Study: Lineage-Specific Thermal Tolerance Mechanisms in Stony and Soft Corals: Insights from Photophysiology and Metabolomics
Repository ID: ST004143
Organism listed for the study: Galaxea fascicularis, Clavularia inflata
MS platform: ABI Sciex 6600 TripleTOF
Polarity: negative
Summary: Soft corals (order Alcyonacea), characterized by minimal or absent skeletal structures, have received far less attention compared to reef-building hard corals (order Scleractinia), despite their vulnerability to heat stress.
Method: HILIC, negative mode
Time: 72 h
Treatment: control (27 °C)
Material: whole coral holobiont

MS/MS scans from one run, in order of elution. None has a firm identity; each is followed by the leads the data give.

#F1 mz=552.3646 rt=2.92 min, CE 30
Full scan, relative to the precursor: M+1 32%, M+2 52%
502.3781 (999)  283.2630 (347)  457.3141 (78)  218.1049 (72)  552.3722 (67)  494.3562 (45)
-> Ion formula probably C27H55NO8P-. This ion alone may not settle the call.

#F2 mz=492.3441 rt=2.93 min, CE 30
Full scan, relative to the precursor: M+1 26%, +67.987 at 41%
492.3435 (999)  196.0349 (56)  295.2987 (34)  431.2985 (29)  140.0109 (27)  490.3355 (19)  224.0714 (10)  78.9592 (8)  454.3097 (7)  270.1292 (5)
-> Ion formula C25H51NO6P-; adduct and structure open. This scan alone may not settle the call.

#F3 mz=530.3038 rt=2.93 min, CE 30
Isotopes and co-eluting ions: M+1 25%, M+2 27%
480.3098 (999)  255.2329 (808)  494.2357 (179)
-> Ion formula C24H50ClNO7P-; adduct and structure open.

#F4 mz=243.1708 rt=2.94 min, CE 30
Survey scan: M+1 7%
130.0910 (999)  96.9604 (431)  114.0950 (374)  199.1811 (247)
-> Ion formula probably C12H23N2O3-. Some main peaks are unassigned, so the spectrum may be mixed.

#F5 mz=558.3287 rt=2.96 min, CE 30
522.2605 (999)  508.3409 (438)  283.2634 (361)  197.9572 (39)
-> Ion formula probably C26H54ClNO7P-. Some main peaks are unassigned, so the spectrum may be mixed. The spectrum may be mixed.

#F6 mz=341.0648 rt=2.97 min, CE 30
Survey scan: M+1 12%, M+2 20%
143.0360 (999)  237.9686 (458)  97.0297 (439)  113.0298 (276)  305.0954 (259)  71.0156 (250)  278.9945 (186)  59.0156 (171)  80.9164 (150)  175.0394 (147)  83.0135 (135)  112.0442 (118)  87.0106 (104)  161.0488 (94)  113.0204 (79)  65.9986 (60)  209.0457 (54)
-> By mass alone: 97.0297 C5H5O2-, 83.0135 C4H3O2-.

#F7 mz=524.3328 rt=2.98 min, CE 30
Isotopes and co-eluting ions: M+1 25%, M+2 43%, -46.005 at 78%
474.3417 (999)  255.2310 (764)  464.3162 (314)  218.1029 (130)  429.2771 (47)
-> Ion formula probably C25H51NO8P-. This ion alone may not settle the call.

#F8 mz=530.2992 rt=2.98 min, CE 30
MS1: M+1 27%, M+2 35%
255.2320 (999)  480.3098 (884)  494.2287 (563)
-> Likely the lipid LPC 16:0 (C24H50NO7P, [M+Cl]-).

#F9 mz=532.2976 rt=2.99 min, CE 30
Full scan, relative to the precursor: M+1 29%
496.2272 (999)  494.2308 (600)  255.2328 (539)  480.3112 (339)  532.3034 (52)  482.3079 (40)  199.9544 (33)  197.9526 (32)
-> Ion formula probably C24H50ClNO7P-. What was isolated is the M+2 isotope of that ion.

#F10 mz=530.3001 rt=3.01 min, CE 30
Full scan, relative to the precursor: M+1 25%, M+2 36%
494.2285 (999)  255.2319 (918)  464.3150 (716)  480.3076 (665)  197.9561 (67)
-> Ion formula C24H50ClNO7P-; adduct and structure open.

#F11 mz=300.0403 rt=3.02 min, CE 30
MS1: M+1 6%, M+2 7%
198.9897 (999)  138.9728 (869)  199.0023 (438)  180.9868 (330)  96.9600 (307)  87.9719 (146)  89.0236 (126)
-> Precursor loses C8H13NO5 to 96.9600. Formula candidates: C8H16NO7P2- (72% of fragment height). Assuming C8H16NO7P2-: assigned ions: 138.9728 C2H5O3P2-, 89.0236 C3H5O3-.

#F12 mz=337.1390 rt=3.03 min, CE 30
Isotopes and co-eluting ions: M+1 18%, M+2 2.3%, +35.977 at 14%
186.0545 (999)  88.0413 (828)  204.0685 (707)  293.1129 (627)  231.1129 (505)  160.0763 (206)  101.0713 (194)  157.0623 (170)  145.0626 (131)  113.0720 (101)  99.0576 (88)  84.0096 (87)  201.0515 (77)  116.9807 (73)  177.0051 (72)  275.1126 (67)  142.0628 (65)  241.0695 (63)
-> C16H21N2O6-; most likely C16H22N2O6 as [M-H]-. No structure assigned. Class: Carboxylic acids and derivatives.
Ranked candidates for C16H22N2O6 [M-H]-: CC(NC(=O)C(NC(=O)C(O)Cc1ccccc1)C(C)O)C(=O)O (in silico) (0.19); other (0.81)
Assigned peaks: 84.0096 C3H2NO2-; 88.0413 C3H6NO2-; 101.0713 C4H9N2O-; 113.0720 C5H9N2O-; 145.0626 C5H9N2O3- loss of C11H12O3; 157.0623 C6H9N2O3- loss of C10H12O3; 160.0763 C10H10NO- loss of C6H11NO5; 201.0515 C7H9N2O5- loss of C9H12O; 204.0685 C14H8N2-•; 231.1129 C13H15N2O2- loss of C3H6O4; 293.1129 C14H17N2O5- loss of C2H4O

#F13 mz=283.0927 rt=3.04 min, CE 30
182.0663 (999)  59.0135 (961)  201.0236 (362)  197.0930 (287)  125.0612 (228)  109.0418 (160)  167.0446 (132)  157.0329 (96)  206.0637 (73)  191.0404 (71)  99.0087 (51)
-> Precursor loses C3H2O3 to 197.0930. By mass alone: 125.0612 C7H9O2-, 99.0087 C4H3O3-, 59.0135 C2H3O2-.

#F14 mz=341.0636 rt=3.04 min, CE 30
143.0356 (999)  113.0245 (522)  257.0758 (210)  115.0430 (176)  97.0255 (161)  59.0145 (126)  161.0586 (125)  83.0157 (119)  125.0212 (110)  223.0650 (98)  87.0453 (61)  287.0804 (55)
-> By mass alone: 113.0245 C5H5O3-, 87.0453 C4H7O2-, 59.0145 C2H3O2-.

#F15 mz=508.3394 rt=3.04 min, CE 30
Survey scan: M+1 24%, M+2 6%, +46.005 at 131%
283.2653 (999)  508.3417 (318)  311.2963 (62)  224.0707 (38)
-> C25H51NO7P-; most likely C25H52NO7P as [M-H]-. No structure assigned. Class: Glycerophospholipids. This scan alone may not settle the call.
Ranked candidates for C25H52NO7P [M-H]-: CCCCCCCCCCCCCCCCCC(=O)OCC(O)COP(=O)(O)OCCN(C)C (0.38); other (0.62)
Assigned peaks: 283.2653 C18H35O2-; 311.2963 C20H39O2- loss of C5H12NO5P; 508.3417 C25H51NO7P- precursor

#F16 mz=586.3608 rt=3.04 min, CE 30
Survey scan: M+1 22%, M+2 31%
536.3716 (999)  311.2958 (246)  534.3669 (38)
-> Likely the lipid LPC 20:0 (C28H58NO7P, [M+Cl]-).
Assigned peaks: 311.2958 C20H39O2-

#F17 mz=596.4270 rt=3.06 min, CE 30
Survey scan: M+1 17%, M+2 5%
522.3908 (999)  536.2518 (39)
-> Ion formula probably C30H63NO8P-.
Ranked candidates for C28H60NO6P [M+CH3COO]-: CCCCCCCCCCCCCCCCCCOCC(COP(=O)([O-])OCC[N+](C)(C)C)OCC (0.23); CC(C)CCCC(C)CCCC(C)CCCC(C)CCC(OP(=O)([O-])OCC[N+](C)(C)C)C(O)CO (0.08); other (0.69)
Assigned peaks: 522.3908 C27H57NO6P- loss of C3H6O2

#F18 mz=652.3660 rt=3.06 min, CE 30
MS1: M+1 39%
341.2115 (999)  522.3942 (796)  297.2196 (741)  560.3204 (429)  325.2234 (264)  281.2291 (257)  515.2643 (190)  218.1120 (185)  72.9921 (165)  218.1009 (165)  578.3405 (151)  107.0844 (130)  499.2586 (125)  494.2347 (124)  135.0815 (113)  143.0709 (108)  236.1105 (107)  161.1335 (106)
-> By mass alone: 161.1335 C12H17-, 135.0815 C9H11O-.

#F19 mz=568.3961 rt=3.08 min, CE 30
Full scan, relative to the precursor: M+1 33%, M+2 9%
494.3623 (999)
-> C28H59NO8P-; most likely C26H56NO6P as [M+CH3COO]-. No structure assigned. Class: Glycerophospholipids. This scan alone may not settle the call.
Assigned peaks: 494.3623 C25H53NO6P- loss of C3H6O2

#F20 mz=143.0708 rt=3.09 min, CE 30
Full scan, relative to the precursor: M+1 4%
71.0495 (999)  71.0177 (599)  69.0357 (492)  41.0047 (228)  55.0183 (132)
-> Ion formula C7H11O3-; adduct and structure open. This scan alone may not settle the call.

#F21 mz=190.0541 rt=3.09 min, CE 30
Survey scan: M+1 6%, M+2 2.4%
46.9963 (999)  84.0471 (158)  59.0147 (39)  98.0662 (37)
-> [M-H]- of C7H13NO3S; best candidate, uncertain: N-acetyl-dl-methionine, CSCCC(NC(C)=O)C(=O)O. Class: Carboxylic acids and derivatives.
Ranked candidates for C7H13NO3S [M-H]-: N-acetyl-dl-methionine, CSCCC(NC(C)=O)C(=O)O (0.69); other (0.31)
Assigned peaks: 46.9963 CH3S- loss of C6H9NO3

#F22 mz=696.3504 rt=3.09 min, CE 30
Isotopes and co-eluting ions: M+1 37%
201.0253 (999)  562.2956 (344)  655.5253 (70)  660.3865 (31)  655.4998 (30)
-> Formula candidates: C35H55NO11P- (78% of fragment height).

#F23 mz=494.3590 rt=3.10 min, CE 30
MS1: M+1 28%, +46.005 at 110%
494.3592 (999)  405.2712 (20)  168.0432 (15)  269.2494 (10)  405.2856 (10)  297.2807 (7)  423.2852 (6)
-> Ion formula probably C25H53NO6P-. Possibly formed in the source.

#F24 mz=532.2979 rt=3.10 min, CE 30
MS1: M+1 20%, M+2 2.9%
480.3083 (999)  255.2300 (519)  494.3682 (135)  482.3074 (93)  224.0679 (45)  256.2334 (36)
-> A weak lead: LPC 16:0, C24H50NO7P, [M+Cl]-. What was isolated is the M+2 isotope of that ion.

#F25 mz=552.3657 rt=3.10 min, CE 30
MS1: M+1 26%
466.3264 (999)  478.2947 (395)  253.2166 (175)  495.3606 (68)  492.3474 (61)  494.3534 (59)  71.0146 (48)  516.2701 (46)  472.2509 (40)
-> Formula candidates: C29H50N3O7- (71% of fragment height).
